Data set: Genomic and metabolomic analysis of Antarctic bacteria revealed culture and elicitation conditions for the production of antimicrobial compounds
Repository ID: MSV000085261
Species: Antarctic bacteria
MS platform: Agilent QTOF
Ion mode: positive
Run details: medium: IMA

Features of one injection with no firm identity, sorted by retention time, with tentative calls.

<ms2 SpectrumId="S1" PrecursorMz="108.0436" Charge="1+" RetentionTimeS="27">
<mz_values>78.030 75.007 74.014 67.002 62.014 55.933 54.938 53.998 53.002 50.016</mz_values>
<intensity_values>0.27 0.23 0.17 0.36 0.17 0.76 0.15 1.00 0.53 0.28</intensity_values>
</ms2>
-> Peaks explained: 53.998 C2NO+, 53.002 C3HO+. Best ion formula, uncertain: C6H6NO+.
Structure candidates for C6H5NO [M+H]+, most likely first: 36% Nitrosobenzene, O=Nc1ccccc1; 8% Pyridine-3-carbaldehyde, O=Cc1cccnc1; 5% Pyridine-2-carbaldehyde, O=Cc1ccccn1; 51% not listed

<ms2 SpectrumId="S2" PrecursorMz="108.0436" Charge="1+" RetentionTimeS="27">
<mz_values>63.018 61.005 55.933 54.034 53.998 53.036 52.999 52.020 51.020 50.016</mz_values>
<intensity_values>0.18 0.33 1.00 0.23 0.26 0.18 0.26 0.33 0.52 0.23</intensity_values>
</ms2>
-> Composition C6H6NO+; not identified further. A better scan would help confirm this. Much of the strong signal is not assigned to this ion.

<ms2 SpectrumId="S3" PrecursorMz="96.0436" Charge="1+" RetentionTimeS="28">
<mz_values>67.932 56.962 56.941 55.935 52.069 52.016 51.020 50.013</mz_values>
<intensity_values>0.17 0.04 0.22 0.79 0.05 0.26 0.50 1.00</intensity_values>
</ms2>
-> Best ion formula, uncertain: C5H6NO+. Much of the strong signal is not assigned to this ion.

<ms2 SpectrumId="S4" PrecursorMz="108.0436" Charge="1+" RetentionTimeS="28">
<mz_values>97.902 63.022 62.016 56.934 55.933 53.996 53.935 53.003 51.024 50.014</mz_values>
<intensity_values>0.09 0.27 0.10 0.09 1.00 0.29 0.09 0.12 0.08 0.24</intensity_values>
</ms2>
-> Neutral losses: CH3NO to 63.022. Ion C6H6NO+, likely [M+H]+ of C6H5NO; structure open. A better scan would help confirm this.

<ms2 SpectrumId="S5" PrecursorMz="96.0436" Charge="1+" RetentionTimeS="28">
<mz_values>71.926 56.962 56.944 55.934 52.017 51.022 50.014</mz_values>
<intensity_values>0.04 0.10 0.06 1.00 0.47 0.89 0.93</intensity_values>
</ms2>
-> Neutral losses: CH3NO to 51.022. Ion C5H6NO+, likely [M+H]+ of C5H5NO; structure open.
Structure candidates for C5H5NO [M+H]+, most likely first: 34% 2-Pyridone, O=c1cccc[nH]1; 6% pyran-4-imine, N=c1ccocc1; 5% 4-Pyridinol, O=c1cc[nH]cc1; 3% 3-hydroxypyridine, Oc1cccnc1; 52% not listed

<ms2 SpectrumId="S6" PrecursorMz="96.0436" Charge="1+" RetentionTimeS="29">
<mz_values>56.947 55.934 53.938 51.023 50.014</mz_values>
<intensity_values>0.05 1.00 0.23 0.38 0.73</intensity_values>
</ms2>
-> Neutral losses: CH3NO to 51.023. Best ion formula, uncertain: C5H6NO+. Much of the strong signal is not assigned to this ion.

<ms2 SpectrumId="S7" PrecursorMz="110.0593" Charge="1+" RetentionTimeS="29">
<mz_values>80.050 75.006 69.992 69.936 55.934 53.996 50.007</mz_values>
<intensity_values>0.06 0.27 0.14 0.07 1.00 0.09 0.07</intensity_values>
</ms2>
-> Main product ions: 80.050 C5H6N+, 53.996 C2NO+. Best ion formula, uncertain: C6H8NO+. Much of the strong signal is not assigned to this ion.

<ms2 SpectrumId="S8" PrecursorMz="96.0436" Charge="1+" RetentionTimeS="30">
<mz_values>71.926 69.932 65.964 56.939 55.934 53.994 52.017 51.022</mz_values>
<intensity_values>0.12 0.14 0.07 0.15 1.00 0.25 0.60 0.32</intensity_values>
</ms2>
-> Neutral losses: CH3NO to 51.022. Peaks explained: 52.017 C3H2N+, 51.022 C4H3+. Best ion formula, uncertain: C5H6NO+. Much of the strong signal is not assigned to this ion.

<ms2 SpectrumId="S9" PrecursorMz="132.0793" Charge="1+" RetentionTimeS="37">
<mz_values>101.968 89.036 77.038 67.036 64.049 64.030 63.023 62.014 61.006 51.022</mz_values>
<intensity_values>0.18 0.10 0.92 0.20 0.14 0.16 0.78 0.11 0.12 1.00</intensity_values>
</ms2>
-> Composition C9H10N+; not identified further. A better scan would help confirm this.

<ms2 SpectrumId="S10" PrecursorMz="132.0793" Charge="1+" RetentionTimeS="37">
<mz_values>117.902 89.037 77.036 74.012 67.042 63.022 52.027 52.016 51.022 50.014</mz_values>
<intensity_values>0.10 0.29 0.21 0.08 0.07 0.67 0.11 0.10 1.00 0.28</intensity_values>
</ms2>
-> Composition C9H10N+; not identified further. A better scan would help confirm this.

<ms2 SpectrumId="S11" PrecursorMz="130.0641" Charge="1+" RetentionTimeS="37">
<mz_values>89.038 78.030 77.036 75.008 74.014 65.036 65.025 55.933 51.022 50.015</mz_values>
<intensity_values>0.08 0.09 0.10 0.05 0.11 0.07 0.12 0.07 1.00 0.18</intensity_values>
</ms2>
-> Assigned ions: 89.038 C7H5+, 51.022 C4H3+. [M+H]+ of C9H7N, probably Quinoline, c1ccc2ncccc2c1.
Structure candidates for C9H7N [M+H]+, most likely first: 71% Quinoline, c1ccc2ncccc2c1; 6% Isoquinoline, c1ccc2cnccc2c1; 23% not listed

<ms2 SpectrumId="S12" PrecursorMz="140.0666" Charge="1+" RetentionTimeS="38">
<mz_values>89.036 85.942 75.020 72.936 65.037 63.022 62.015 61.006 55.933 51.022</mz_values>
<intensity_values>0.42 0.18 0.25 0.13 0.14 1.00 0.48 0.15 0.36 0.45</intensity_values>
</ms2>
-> Best ion formula, uncertain: C5H11NNaO2+. This ion alone may not settle the call.

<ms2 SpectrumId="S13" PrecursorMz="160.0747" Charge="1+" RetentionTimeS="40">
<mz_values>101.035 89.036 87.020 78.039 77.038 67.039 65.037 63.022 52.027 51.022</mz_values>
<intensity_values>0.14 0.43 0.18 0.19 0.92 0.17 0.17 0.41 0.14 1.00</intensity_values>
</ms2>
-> Composition C10H10NO+; not identified further. A better scan would help confirm this.

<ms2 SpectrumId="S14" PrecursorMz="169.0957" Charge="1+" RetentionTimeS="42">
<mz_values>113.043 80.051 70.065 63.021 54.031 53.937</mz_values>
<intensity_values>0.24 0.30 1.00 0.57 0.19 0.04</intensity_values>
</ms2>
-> Composition C8H13N2O2+; not identified further. A better scan would help confirm this.

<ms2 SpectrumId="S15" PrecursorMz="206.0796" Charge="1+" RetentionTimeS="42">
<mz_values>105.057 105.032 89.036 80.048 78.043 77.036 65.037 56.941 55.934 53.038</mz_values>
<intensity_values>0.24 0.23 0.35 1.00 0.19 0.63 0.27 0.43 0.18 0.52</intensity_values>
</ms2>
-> Neutral losses: C5H7NO3 to 77.036. Ion C11H12NO3+, likely [M+H]+ of C11H11NO3; structure open. A better scan would help confirm this.

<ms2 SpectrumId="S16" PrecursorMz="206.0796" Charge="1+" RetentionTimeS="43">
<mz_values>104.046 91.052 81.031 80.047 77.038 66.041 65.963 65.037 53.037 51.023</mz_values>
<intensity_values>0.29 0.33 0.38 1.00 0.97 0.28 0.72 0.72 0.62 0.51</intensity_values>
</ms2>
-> Neutral losses: C5H7NO3 to 77.038. Best ion formula, uncertain: C11H12NO3+. A better scan would help confirm this.

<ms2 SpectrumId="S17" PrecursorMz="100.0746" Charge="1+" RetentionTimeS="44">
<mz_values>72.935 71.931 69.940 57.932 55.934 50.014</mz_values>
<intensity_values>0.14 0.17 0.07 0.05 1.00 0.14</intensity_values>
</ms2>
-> Best ion formula, uncertain: C5H10NO+. Much of the strong signal is not assigned to this ion.

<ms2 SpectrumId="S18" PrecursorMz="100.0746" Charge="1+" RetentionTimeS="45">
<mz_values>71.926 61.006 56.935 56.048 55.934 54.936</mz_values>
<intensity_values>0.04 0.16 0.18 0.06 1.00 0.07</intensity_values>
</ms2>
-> Best ion formula, uncertain: C5H10NO+. Much of the strong signal is not assigned to this ion.

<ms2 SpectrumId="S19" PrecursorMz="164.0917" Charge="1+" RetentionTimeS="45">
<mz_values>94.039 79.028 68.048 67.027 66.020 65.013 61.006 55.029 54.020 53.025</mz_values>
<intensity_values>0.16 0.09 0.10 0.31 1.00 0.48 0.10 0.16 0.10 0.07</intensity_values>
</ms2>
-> [M+H]+ of C7H9N5, probably 6-dimethylaminopurine, CN(C)c1ncnc2nc[nH]c12.
Structure candidates for C7H9N5 [M+H]+, most likely first: 85% 6-dimethylaminopurine, CN(C)c1ncnc2nc[nH]c12; 15% not listed

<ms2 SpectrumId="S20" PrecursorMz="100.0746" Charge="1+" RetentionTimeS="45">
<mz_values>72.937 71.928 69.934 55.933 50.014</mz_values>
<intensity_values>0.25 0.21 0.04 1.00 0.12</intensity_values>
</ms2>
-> Best ion formula, uncertain: C5H10NO+. Much of the strong signal is not assigned to this ion.

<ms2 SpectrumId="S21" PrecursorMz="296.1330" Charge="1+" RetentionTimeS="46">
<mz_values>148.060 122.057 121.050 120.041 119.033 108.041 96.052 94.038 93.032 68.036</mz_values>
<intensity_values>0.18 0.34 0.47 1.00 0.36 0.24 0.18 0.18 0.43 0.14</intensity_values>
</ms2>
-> [M+H]+ of C12H17N5O4, probably N6,N6-Dimethyladenosine, CN(C)c1ncnc2c1ncn2C1OC(CO)C(O)C1O.
Structure candidates for C12H17N5O4 [M+H]+, most likely first: 75% N6,N6-Dimethyladenosine, CN(C)c1ncnc2c1ncn2C1OC(CO)C(O)C1O; 25% not listed

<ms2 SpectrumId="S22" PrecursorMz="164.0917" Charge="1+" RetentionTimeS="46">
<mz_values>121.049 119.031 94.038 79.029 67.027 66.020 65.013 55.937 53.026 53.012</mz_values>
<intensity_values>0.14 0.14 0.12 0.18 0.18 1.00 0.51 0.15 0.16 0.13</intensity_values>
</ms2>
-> [M+H]+ of C7H9N5, probably 6-dimethylaminopurine, CN(C)c1ncnc2nc[nH]c12.
Structure candidates for C7H9N5 [M+H]+, most likely first: 86% 6-dimethylaminopurine, CN(C)c1ncnc2nc[nH]c12; 14% not listed

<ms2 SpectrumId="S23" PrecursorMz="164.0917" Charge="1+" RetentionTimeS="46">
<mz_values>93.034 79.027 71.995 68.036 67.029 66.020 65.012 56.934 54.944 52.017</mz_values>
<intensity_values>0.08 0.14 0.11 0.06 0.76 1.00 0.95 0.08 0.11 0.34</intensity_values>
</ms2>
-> [M+H]+ of C7H9N5, probably 6-dimethylaminopurine, CN(C)c1ncnc2nc[nH]c12.
Structure candidates for C7H9N5 [M+H]+, most likely first: 84% 6-dimethylaminopurine, CN(C)c1ncnc2nc[nH]c12; 16% not listed

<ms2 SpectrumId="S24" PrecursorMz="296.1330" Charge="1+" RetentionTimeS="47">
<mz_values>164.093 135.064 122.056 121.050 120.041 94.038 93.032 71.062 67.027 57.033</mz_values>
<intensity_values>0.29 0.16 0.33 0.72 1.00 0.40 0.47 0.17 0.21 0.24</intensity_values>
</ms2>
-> Neutral losses: C5H8O4 to 164.093. [M+H]+ of C12H17N5O4, probably N6,N6-Dimethyladenosine, CN(C)c1ncnc2c1ncn2C1OC(CO)C(O)C1O.
Structure candidates for C12H17N5O4 [M+H]+, most likely first: 75% N6,N6-Dimethyladenosine, CN(C)c1ncnc2c1ncn2C1OC(CO)C(O)C1O; 25% not listed

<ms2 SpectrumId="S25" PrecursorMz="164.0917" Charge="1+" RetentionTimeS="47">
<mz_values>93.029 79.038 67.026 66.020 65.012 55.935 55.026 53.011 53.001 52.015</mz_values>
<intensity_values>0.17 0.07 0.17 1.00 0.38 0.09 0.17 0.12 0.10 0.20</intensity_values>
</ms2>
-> Tentatively 6-dimethylaminopurine, CN(C)c1ncnc2nc[nH]c12 (C7H9N5, [M+H]+). A better scan would help confirm this.
Structure candidates for C7H9N5 [M+H]+, most likely first: 51% 6-dimethylaminopurine, CN(C)c1ncnc2nc[nH]c12; 3% N,N-dimethylpurin-4-amine, CN(C)C12N=CN=CC1=NC=N2; 46% not listed

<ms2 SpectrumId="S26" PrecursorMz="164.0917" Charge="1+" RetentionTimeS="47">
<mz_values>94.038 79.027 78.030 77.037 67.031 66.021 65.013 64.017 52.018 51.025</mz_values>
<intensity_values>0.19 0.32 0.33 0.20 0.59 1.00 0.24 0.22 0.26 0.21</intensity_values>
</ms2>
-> Tentatively 6-dimethylaminopurine, CN(C)c1ncnc2nc[nH]c12 (C7H9N5, [M+H]+). A better scan would help confirm this.
Structure candidates for C7H9N5 [M+H]+, most likely first: 56% 6-dimethylaminopurine, CN(C)c1ncnc2nc[nH]c12; 44% not listed

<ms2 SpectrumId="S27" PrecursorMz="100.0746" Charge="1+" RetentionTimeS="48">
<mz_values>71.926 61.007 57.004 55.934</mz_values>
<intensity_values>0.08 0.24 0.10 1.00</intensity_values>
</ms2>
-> Composition C5H10NO+; not identified further. A better scan would help confirm this. Much of the strong signal is not assigned to this ion.

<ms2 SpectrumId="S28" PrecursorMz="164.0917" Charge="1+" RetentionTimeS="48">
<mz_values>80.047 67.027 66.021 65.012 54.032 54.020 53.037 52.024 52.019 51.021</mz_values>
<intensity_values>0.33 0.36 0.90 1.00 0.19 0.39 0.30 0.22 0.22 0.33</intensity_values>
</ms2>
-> Tentatively 6-dimethylaminopurine, CN(C)c1ncnc2nc[nH]c12 (C7H9N5, [M+H]+).
Structure candidates for C7H9N5 [M+H]+, most likely first: 58% 6-dimethylaminopurine, CN(C)c1ncnc2nc[nH]c12; 42% not listed

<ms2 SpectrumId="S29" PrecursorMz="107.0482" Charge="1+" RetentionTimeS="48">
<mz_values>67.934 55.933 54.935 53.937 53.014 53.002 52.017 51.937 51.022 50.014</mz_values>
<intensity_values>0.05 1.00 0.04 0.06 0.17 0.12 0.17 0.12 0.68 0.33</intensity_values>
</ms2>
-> Composition C7H7O+; not identified further. A better scan would help confirm this.

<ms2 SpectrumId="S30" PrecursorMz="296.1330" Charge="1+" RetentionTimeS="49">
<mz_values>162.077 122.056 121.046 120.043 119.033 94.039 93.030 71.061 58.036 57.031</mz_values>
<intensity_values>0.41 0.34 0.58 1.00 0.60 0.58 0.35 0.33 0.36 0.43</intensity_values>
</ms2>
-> Tentatively N6,N6-Dimethyladenosine, CN(C)c1ncnc2c1ncn2C1OC(CO)C(O)C1O (C12H17N5O4, [M+H]+). Class: Purine nucleosides.
Structure candidates for C12H17N5O4 [M+H]+, most likely first: 58% N6,N6-Dimethyladenosine, CN(C)c1ncnc2c1ncn2C1OC(CO)C(O)C1O; 8% N(6),2'-O-dimethyladenosine, CNc1ncnc2c1ncn2C1OC(CO)C(O)C1OC; 34% not listed

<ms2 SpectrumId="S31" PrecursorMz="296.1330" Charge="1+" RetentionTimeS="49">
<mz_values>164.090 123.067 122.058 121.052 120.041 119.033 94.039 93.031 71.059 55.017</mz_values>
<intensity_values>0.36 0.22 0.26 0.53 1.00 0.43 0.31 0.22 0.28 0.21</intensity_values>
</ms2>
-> Neutral losses: C5H8O4 to 164.090. Peaks explained: 164.090 C6H14NO4+, 119.033 C4H7O4+. [M+H]+ of C12H17N5O4, probably N6,N6-Dimethyladenosine, CN(C)c1ncnc2c1ncn2C1OC(CO)C(O)C1O.
Structure candidates for C12H17N5O4 [M+H]+, most likely first: 79% N6,N6-Dimethyladenosine, CN(C)c1ncnc2c1ncn2C1OC(CO)C(O)C1O; 21% not listed

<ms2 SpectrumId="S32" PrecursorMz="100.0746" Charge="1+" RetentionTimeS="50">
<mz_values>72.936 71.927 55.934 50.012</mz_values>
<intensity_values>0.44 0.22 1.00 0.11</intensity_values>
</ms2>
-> Best ion formula, uncertain: C5H10NO+. Much of the strong signal is not assigned to this ion.

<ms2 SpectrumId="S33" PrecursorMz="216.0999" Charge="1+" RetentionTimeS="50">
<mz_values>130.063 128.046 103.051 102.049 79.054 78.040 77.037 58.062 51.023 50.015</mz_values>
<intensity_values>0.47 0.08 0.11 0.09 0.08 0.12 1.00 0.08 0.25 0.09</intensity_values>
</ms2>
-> Best ion formula, uncertain: C13H14NO2+. A better scan would help confirm this.

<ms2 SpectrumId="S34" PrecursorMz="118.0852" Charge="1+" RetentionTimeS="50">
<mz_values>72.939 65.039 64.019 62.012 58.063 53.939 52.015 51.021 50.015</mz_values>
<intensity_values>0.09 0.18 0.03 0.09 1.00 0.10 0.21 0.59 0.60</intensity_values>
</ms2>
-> Composition C5H12NO2+; not identified further. A better scan would help confirm this.
